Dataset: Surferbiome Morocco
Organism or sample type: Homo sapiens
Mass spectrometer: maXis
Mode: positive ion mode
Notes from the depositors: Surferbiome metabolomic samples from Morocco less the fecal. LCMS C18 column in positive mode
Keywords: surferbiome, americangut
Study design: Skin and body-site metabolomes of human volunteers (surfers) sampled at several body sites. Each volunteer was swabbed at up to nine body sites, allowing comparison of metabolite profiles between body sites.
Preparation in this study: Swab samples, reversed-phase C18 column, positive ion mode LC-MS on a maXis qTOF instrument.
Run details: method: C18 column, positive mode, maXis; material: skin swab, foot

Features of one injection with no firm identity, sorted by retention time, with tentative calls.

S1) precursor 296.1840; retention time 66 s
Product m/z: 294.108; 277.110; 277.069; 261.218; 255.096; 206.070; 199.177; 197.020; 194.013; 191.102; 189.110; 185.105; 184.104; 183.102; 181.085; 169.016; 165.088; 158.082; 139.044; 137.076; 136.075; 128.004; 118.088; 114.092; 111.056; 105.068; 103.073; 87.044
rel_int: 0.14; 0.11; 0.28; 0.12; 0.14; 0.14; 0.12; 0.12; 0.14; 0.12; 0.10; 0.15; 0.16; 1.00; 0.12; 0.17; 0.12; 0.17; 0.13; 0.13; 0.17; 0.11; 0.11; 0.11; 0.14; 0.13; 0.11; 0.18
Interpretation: By mass alone: 118.088 C5H12NO2+, 87.044 C4H7O2+. No confident formula. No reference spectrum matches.

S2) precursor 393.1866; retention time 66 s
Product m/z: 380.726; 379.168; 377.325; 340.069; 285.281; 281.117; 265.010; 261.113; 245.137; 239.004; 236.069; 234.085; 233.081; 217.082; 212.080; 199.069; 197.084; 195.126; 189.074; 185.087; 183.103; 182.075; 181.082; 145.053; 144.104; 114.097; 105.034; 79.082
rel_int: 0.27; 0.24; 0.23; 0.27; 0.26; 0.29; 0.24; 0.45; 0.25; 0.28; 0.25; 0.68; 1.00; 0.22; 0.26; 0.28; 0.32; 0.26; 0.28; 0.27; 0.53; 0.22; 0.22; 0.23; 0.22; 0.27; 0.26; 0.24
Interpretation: Ranked ion formulas (unconfirmed): C20H29N2O4S+, score 0.09. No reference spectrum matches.

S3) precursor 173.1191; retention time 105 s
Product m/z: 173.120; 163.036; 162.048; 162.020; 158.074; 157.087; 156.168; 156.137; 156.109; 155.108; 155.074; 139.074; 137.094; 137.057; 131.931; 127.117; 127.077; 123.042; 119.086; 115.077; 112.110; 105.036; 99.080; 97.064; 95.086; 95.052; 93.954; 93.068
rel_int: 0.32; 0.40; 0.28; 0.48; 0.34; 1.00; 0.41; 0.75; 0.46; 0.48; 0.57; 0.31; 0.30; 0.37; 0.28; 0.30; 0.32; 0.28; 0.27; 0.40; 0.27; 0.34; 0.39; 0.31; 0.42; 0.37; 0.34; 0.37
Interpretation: Precursor loses H2O to 155.108, C2H6O to 127.077. No confident formula. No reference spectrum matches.

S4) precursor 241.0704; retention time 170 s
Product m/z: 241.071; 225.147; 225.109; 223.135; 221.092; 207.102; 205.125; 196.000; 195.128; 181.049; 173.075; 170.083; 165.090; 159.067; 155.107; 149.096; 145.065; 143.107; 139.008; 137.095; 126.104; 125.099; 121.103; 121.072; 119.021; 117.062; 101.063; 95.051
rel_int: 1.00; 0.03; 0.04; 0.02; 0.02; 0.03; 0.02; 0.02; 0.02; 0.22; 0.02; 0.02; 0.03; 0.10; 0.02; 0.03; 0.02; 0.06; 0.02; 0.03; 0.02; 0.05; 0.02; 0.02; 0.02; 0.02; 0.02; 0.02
label: C9H14NaO6+ precursor; -; -; -; -; -; -; -; -; C7H10NaO4+ loss of C2H4O2; -; -; -; C7H11O4+ loss of C2H3NaO2; -; -; C8H10NaO+ loss of CH4O5; -; -; -; -; -; -; -; -; -; -; C6H7O+ loss of C3H7NaO5
Interpretation: Tentatively triacetin, CC(=O)OCC(COC(C)=O)OC(C)=O (C9H14O6, [M+Na]+).
Chance of each structure for C9H14O6 [M+Na]+: triacetin, CC(=O)OCC(COC(C)=O)OC(C)=O 0.56 | none of these 0.44

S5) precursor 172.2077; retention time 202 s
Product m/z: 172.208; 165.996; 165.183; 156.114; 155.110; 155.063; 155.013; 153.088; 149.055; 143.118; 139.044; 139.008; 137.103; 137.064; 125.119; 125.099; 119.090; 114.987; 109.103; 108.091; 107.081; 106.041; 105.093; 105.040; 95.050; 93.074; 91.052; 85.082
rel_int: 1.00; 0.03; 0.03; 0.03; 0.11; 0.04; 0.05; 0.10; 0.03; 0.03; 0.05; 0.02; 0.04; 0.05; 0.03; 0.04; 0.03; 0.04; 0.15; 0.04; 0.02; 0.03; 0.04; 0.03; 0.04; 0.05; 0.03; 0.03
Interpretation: No confident formula. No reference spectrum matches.

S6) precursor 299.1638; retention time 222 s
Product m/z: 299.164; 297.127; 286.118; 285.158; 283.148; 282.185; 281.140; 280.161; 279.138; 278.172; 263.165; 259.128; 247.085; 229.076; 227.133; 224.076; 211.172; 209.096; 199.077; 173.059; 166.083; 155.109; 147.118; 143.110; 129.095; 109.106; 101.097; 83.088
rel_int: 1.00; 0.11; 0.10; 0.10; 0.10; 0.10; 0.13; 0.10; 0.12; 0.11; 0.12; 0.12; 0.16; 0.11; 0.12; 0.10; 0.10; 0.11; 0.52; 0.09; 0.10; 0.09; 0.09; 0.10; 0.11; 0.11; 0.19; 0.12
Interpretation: Best ion formula, uncertain: C19H23O3+. This scan alone may not settle the call.

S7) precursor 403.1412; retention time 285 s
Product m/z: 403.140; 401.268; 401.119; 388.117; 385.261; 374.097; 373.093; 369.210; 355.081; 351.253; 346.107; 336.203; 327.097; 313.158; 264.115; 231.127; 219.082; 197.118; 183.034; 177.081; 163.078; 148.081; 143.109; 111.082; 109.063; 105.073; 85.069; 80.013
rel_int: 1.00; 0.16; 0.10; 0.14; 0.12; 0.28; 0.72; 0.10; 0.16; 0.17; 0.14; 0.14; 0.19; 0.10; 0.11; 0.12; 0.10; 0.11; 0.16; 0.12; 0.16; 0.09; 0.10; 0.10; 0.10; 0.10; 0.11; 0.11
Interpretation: Best ion formula, uncertain: C21H23O8+.

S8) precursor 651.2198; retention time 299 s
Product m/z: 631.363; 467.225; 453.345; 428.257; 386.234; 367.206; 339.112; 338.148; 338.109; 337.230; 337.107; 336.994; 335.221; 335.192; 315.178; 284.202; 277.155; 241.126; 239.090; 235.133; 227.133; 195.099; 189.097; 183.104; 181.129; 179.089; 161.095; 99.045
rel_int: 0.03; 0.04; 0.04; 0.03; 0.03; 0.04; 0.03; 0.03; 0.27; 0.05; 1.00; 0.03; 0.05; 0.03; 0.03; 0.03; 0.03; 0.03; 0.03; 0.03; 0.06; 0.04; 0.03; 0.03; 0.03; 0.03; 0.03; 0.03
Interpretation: Tentatively Diethylene glycol dibenzoate, O=C(OCCOCCOC(=O)c1ccccc1)c1ccccc1 (C18H18O5, [2M+Na]+). This ion alone may not settle the call.

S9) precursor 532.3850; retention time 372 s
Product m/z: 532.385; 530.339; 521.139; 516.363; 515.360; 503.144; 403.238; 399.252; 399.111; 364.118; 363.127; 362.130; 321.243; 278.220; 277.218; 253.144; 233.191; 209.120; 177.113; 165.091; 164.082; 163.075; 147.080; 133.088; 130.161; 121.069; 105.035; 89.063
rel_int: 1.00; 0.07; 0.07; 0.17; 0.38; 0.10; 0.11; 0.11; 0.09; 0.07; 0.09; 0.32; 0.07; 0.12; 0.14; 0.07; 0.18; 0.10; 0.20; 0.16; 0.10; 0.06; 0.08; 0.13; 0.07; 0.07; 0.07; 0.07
label: C28H54NO8+ precursor; -; -; -; C28H51O8+ loss of NH3; -; C20H35O8+ loss of C8H19N; -; -; -; -; -; -; -; C18H29O2+; C14H21O4+; C16H25O+; C12H17O3+; -; C10H13O2+; -; C10H11O2+; -; -; -; -; C7H5O+; -
Interpretation: Best ion formula, uncertain: C28H54NO8+. This spectrum alone may not be enough to confirm it.

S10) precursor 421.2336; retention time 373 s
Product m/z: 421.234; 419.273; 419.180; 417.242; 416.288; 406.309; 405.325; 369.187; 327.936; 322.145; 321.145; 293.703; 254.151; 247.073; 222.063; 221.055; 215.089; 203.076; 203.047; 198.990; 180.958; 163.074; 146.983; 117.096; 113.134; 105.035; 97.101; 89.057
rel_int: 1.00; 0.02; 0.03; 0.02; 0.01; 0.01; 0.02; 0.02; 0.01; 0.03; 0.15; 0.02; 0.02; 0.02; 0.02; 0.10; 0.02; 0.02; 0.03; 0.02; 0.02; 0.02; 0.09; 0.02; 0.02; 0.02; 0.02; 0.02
label: C18H39NaO7P+ precursor; -; -; -; -; -; -; -; -; -; C12H27NaO6P+ loss of C6H12O; -; -; C8H17NaO5P+ loss of C10H22O2; -; -; -; -; -; -; -; -; C2H5NaO4P+; -; C8H17+; C7H5O+; C7H13+; -
Interpretation: Tentatively Tri(butoxyethyl)phosphate, CCCCOCCOP(=O)(OCCOCCCC)OCCOCCCC (C18H39O7P, [M+Na]+).
Chance of each structure for C18H39O7P [M+Na]+: Tri(butoxyethyl)phosphate, CCCCOCCOP(=O)(OCCOCCCC)OCCOCCCC 0.70 | none of these 0.30

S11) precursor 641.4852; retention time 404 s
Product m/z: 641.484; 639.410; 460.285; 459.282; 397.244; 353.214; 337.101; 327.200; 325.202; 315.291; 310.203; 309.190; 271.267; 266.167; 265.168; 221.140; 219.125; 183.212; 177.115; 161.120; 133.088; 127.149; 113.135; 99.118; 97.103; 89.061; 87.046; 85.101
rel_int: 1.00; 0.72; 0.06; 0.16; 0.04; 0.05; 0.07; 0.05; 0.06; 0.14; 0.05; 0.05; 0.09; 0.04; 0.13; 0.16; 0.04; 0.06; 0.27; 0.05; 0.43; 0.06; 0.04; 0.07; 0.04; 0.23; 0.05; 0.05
label: C33H69O11+ precursor; -; -; C20H43O11+ loss of C13H26; C18H37O9+; -; -; C21H27O3+; C18H29O5+; C19H39O3+; -; -; C17H35O2+; -; C12H25O6+; C10H21O5+; C10H19O5+; C13H27+; C8H17O4+; C8H17O3+; C6H13O3+; C9H19+; C8H17+; C7H15+; C7H13+; C4H9O2+; C4H7O2+; C6H13+
Interpretation: Ion C33H69O11+, likely [M+H]+ of C33H68O11; structure open. Likely class: Organooxygen compounds.
Chance of each structure for C33H68O11 [M+H]+: C13-Alcohol-10-ethoxylate, CCCCCCCCCCCCCOCCOCCOCCOCCOCCOCCOCCOCCOCCOCCO 0.33 | CC(C)CCCCCCCCCCOCCOCCOCCOCCOCCOCCOCCOCCOCCOCCO 0.03 | none of these 0.64

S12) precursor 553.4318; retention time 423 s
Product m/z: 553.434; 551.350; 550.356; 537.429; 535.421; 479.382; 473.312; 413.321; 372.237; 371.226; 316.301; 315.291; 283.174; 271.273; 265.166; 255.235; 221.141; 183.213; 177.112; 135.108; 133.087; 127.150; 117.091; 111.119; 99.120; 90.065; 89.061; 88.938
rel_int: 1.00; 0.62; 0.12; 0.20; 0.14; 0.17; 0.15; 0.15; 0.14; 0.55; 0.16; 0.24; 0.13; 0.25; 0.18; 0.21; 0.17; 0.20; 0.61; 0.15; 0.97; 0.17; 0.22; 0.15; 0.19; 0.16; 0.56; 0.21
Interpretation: Precursor loses H2O to 535.421. By mass alone: 127.150 C9H19+, 111.119 C8H15+, 89.061 C4H9O2+. No confident formula. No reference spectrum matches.

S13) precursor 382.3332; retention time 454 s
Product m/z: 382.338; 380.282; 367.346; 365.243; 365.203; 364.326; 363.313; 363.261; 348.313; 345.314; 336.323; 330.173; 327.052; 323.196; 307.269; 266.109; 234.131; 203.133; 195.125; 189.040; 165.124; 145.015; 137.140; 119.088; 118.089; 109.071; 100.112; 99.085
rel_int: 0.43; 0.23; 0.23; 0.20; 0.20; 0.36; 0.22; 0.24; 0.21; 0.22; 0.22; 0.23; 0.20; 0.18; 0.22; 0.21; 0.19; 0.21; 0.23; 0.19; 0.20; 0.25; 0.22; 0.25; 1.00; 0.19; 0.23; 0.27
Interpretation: Best ion formula, uncertain: C23H44NO3+. Much of the strong signal is not assigned to this ion.
